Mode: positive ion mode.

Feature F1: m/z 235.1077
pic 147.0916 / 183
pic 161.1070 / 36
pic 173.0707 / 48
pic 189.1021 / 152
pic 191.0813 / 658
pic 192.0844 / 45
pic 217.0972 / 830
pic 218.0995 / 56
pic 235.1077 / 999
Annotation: Tentatively 4-(2-hydroxyethyl)-6,7-dimethyl-1H-quinoxaline-2,3-dione, Cc1cc2[nH]c(=O)c(=O)n(CCO)c2cc1C (C12H14N2O3, [M+H]+). Confidence 0.56. Observed at 173 s.
Structure candidates for C12H14N2O3 [M+H]+, most likely first: 4-(2-hydroxyethyl)-6,7-dimethyl-1H-quinoxaline-2,3-dione, Cc1cc2[nH]c(=O)c(=O)n(CCO)c2cc1C, p=0.56; something else, p=0.44
Peaks: 235.1077: C12H15N2O3+ (precursor); 217.0972: C12H13N2O2+ (H2O lost); 191.0813: C10H11N2O2+ (C2H4O lost); 189.1021: C11H13N2O+ (CH2O2 lost); 173.0707: C10H9N2O+ (C2H6O2 lost); 161.1070: C10H13N2+ (C2H2O3 lost); 147.0916: C9H11N2+ (C3H4O3 lost)

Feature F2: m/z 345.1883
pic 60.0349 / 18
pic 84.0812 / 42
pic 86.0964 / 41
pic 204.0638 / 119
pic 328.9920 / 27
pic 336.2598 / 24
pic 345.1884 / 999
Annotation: Low-mass fragments fit 86.0964 C5H12N+, 84.0812 C5H10N+. Often a marker: 86.0964 (leucine or isoleucine immonium), 84.0812 (lysine or pipecolate immonium); isomers are possible. Observed at 173 s.

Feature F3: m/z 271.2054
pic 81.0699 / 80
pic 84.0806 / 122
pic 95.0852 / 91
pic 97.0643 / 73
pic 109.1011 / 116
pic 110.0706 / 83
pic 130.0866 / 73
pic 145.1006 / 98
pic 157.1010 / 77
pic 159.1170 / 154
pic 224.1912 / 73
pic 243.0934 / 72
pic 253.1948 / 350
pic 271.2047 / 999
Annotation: Neutral losses: H2O to 253.1948. Low-mass fragments fit 159.1170 C12H15+, 157.1010 C12H13+, 145.1006 C11H13+, 109.1011 C8H13+, 95.0852 C7H11+, 81.0699 C6H9+. Observed at 175 s.

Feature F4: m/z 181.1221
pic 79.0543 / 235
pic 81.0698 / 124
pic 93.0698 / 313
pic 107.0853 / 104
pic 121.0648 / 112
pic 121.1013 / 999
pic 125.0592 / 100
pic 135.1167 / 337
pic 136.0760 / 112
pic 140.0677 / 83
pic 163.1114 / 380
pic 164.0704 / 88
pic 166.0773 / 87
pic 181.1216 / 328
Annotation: Ion C11H17O2+, likely [M+H]+ of C11H16O2; structure open. Confidence 0.87. Observed at 175 s.
Peaks: 181.1216: C11H17O2+ (precursor); 163.1114: C11H15O+ (H2O lost); 135.1167: C10H15+ (CH2O2 lost); 125.0592: C7H9O2+ (C4H8 lost); 121.1013: C9H13+ (C2H4O2 lost); 121.0648: C8H9O+ (C3H8O lost); 107.0853: C8H11+ (C3H6O2 lost); 93.0698: C7H9+ (C4H8O2 lost); 81.0698: C6H9+ (C5H8O2 lost); 79.0543: C6H7+ (C5H10O2 lost)

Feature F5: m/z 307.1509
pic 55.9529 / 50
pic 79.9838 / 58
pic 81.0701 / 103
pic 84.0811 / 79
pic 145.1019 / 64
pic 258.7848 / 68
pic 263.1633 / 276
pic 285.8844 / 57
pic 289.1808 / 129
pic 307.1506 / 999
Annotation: Low-mass fragments fit 84.0811 C5H10N+, 81.0701 C6H9+. Often a marker: 84.0811 (lysine or pipecolate immonium); isomers are possible. Observed at 178 s.

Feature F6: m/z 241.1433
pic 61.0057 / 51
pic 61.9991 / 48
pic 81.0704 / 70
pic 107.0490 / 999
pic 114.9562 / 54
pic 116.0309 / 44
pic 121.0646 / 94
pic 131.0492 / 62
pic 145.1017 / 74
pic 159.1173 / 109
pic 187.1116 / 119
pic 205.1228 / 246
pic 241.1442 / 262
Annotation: Best ion formula, uncertain: C13H21O4+. Confidence 0.70. Observed at 179 s.
Peaks: 241.1442: C13H21O4+ (precursor); 205.1228: C13H17O2+ (2 H2O lost); 187.1116: C13H15O+ (3 H2O lost); 159.1173: C12H15+ (CH6O4 lost); 145.1017: C11H13+ (C2H8O4 lost); 131.0492: C9H7O+ (C4H14O3 lost); 121.0646: C8H9O+ (C5H12O3 lost); 107.0490: C7H7O+ (C6H14O3 lost); 81.0704: C6H9+ (C7H12O4 lost)

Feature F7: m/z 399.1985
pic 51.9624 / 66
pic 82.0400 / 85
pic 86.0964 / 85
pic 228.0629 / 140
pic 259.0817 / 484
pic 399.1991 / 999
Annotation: Low-mass fragments fit 86.0964 C5H12N+, 82.0400 C3H4N3+. Often a marker: 86.0964 (leucine or isoleucine immonium); isomers are possible. Observed at 180 s.

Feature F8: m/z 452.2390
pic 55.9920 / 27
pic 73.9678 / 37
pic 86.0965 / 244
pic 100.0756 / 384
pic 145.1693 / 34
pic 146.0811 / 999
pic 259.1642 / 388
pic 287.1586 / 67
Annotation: Ion C22H34N3O7+, likely [M+H]+ of C22H33N3O7; structure open. Confidence 0.89. Observed at 181 s.
Peaks: 287.1586: C13H23N2O5+ (C9H11NO2 lost); 259.1642: C12H23N2O4+ (C10H11NO3 lost); 146.0811: C6H12NO3+; 100.0756: C5H10NO+; 86.0965: C5H12N+

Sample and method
Source: Mus musculus
Instrument: Q Exactive
Material: stool
Strain: C57BL/6N
Time: necropsy
Sleep: sleep deprivation
Method: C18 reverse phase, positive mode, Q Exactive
Treatment: MV
Extract: methanol-water (1:1)
Latitude and longitude as deposited: 42.06 N, 87.67 W
Title: ONR Primary - Stool
Accession: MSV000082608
